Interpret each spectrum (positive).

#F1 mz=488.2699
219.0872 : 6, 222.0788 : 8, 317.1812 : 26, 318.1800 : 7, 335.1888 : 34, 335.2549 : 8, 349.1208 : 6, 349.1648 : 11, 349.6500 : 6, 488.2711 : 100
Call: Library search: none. Formula: undetermined. Observed at 672 s.

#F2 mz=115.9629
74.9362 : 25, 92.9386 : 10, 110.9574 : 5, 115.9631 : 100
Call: Reads as inorganic or metal-containing ion. A better scan would help confirm this. Observed at 675 s.

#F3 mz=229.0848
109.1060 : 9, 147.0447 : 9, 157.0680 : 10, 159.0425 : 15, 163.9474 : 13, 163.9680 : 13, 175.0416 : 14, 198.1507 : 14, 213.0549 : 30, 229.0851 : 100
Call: Peaks explained: 213.0549 C13H9O3+, 159.0425 C10H7O2+, 147.0447 C9H7O2+. Best ion formula, uncertain: C14H13O3+. Observed at 676 s.

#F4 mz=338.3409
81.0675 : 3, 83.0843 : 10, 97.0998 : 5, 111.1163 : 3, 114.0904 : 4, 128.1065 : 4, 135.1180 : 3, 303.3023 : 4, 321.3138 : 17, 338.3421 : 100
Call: Fragment formulas: 321.3138 C22H41O+, 83.0843 C6H11+. A weak lead: FA 22:1 amide, C22H43NO, [M+H]+. Observed at 679 s.

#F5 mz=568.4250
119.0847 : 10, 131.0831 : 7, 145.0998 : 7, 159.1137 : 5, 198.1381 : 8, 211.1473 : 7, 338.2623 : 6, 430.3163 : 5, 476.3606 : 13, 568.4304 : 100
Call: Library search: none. Formula: undetermined. Observed at 680 s.

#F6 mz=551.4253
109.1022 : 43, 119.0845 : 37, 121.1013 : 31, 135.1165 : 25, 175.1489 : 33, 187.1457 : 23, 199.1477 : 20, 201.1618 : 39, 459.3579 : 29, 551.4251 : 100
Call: Composition C40H55O+; not identified further. A better scan would help confirm this. Observed at 682 s.

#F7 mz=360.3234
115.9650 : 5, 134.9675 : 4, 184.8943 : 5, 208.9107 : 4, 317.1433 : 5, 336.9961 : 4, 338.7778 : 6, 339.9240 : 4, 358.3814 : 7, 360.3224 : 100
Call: Best ion formula, uncertain: C22H43NNaO+. Another ion of the same compound would help confirm this. Observed at 682 s.

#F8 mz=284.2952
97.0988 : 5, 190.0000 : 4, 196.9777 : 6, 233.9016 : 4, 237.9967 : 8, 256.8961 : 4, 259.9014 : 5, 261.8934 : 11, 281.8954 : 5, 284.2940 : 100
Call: Best ion formula, uncertain: C18H38NO+. Observed at 683 s.

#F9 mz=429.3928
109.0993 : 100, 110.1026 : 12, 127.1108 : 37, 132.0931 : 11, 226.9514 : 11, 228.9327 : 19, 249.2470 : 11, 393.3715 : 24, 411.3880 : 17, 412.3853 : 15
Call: Fragment formulas: 393.3715 C26H49O2+, 127.1108 C8H15O+, 109.0993 C8H13+. Best ion formula, uncertain: C26H53O4+. Observed at 685 s.

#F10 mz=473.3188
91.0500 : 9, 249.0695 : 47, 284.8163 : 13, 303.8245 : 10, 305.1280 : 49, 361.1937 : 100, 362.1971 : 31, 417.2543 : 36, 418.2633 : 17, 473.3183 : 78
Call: Likely formula C29H45O3P ([M+H]+, ion C29H46O3P+). Likely class: Benzene and substituted derivatives. Observed at 688 s.
Ranked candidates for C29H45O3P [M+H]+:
- CC(C)(C)c1ccc(OP(C)(=O)Oc2ccc(C(C)(C)C)cc2C(C)(C)C)c(C(C)(C)C)c1 (0.25)
- bis(2,4-ditert-butylphenyl) methyl phosphite, COP(Oc1ccc(C(C)(C)C)cc1C(C)(C)C)Oc1ccc(C(C)(C)C)cc1C(C)(C)C (0.14)
- Cc1cc(C(C)(C)C)c(OP(O)Oc2ccc(C(C)(C)C)cc2C(C)(C)C)c(C(C)(C)C)c1 (0.11)
- none of these (0.50)

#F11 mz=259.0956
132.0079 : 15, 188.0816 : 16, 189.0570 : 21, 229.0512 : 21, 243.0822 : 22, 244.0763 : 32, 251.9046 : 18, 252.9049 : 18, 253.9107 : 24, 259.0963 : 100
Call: Composition C15H15O4+; not identified further. A better scan would help confirm this. Much of the strong signal is not assigned to this ion. Observed at 689 s.

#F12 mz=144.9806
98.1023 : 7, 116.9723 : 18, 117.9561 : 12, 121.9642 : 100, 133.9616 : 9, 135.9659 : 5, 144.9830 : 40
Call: Reads as inorganic or metal-containing ion. Observed at 691 s.

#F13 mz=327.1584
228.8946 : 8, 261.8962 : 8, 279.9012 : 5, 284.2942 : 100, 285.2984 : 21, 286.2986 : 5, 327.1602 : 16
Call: Best ion formula, uncertain: C20H23O4+. Much of the strong signal is not assigned to this ion. Observed at 691 s.

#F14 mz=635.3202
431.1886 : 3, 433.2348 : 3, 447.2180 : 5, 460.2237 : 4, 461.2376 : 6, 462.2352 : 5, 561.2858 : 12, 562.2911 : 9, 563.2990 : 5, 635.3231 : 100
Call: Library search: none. Formula: undetermined. Observed at 694 s.

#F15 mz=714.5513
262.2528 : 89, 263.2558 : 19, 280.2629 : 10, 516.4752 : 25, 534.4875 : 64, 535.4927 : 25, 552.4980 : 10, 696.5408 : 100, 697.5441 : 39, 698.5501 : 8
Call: A weak lead: HexCer 34:2;O3, C40H75NO9, [M+H]+. Observed at 700 s.

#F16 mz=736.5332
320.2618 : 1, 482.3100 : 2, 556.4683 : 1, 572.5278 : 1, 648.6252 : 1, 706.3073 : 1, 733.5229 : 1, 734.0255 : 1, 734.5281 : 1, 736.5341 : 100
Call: Best ion formula, uncertain: C40H75NNaO9+. Observed at 700 s.

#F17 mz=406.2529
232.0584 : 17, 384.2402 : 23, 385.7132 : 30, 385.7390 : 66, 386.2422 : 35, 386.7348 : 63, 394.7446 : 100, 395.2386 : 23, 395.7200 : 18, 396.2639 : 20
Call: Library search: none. Formula: undetermined. Losses from the precursor: HF to 386.2422. Observed at 700 s.

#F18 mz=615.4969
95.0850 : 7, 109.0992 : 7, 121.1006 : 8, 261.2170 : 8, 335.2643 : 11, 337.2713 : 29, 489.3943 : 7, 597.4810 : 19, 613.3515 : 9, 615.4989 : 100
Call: Likely formula C39H66O5 ([M+H]+, ion C39H67O5+). Observed at 700 s.

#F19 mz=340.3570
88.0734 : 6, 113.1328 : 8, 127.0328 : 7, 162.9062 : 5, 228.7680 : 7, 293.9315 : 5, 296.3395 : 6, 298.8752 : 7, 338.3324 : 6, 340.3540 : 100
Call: Best ion formula, uncertain: C22H46NO+. A better scan would help confirm this. Observed at 706 s.

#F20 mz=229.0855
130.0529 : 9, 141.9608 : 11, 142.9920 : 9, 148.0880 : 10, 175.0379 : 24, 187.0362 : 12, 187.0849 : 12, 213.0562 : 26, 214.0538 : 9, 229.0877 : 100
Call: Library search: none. Formula: undetermined. Losses from the precursor: C3H6 to 187.0362. Observed at 710 s.

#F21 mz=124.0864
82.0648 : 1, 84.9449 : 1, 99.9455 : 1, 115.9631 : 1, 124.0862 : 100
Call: Likely formula C6H9N3 ([M+H]+, ion C6H10N3+). Observed at 712 s.

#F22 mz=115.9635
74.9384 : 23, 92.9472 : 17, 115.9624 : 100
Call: Reads as inorganic or metal-containing ion. A better scan would help confirm this. Observed at 712 s.

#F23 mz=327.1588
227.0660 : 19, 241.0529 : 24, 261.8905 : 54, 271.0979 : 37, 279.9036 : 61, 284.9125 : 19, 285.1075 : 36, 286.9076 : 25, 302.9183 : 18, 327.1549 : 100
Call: Composition C20H23O4+; not identified further. A better scan would help confirm this. Much of the strong signal is not assigned to this ion. Observed at 716 s.

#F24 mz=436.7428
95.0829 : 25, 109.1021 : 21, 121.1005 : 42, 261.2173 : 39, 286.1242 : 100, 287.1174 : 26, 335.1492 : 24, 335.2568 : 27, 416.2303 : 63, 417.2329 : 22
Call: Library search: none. Formula: undetermined. By mass alone: 121.1005 C9H13+, 109.1021 C8H13+. Observed at 724 s.

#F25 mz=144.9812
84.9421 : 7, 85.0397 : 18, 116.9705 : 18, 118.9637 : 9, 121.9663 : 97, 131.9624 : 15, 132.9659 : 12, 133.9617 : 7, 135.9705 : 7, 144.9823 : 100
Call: Reads as inorganic or metal-containing ion. Observed at 727 s.

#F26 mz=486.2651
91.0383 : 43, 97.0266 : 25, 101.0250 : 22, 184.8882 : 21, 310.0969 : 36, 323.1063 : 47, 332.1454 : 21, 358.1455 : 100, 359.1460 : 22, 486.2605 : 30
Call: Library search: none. Formula: undetermined. By mass alone: 91.0383 C3H7O3+. Observed at 729 s.

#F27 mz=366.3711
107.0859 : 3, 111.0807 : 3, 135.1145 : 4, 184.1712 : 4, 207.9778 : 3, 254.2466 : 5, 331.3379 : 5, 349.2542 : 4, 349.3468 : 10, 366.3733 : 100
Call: Composition C24H48NO+; not identified further. A better scan would help confirm this. Observed at 734 s.

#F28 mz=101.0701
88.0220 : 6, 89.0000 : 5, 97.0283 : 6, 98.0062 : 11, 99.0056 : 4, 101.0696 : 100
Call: Best ion formula, uncertain: C4H9N2O+. A better scan would help confirm this. Observed at 735 s.

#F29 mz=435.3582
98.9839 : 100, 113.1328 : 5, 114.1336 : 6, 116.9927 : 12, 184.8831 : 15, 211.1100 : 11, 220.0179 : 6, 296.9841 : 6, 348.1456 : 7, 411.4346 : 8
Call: Fragment formulas: 113.1328 C8H17+, 98.9839 H4O4P+. Tentatively Tris(2-ethylhexyl)phosphate, CCCCC(CC)COP(=O)(OCC(CC)CCCC)OCC(CC)CCCC (C24H51O4P, [M+H]+). Likely class: Organic phosphoric acids and derivatives. Observed at 739 s.
Ranked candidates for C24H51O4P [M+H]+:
- Tris(2-ethylhexyl)phosphate, CCCCC(CC)COP(=O)(OCC(CC)CCCC)OCC(CC)CCCC (0.60)
- trioctyl phosphate, CCCCCCCCOP(=O)(OCCCCCCCC)OCCCCCCCC (0.08)
- none of these (0.32)

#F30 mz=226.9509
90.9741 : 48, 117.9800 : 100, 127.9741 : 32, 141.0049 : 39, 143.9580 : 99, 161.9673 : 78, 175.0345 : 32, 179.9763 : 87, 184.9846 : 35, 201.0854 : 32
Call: Reads as inorganic or metal-containing ion. A better scan would help confirm this. Observed at 741 s.

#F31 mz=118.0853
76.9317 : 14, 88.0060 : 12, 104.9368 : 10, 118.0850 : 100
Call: Best ion formula, uncertain: C5H12NO2+. A better scan would help confirm this. Observed at 742 s.

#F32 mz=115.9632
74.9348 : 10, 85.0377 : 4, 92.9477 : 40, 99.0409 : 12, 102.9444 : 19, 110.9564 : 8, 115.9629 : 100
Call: Reads as inorganic or metal-containing ion. A better scan would help confirm this. Observed at 745 s.

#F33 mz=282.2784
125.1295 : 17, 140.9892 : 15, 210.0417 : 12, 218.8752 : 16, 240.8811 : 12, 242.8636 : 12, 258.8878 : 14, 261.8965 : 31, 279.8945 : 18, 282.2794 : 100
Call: Best ion formula, uncertain: C18H36NO+. A better scan would help confirm this. Much of the strong signal is not assigned to this ion. Observed at 746 s.

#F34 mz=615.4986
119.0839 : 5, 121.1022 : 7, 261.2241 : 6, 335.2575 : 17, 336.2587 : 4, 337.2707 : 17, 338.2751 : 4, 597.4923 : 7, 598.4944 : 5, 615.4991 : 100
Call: Fragments: 337.2707 C21H37O3+, 335.2575 C21H35O3+, 119.0839 C9H11+. Likely formula C39H66O5 ([M+H]+, ion C39H67O5+). Likely class: Glycerolipids. Observed at 750 s.

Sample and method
Sample origin: Citrus sinensis
Instrument: maXis 4G
Preparation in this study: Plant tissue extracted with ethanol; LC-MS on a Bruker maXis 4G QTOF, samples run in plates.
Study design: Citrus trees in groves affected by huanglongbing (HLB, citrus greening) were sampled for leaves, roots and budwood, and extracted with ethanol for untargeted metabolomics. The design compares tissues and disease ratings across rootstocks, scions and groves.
Sample metadata: hlb disease rating: 4.5; health: Sick; material: Budwood; genotype: rootstock: 897 (Cleo x Flying Dragon Trifoliate); strain: Ruby Red
Data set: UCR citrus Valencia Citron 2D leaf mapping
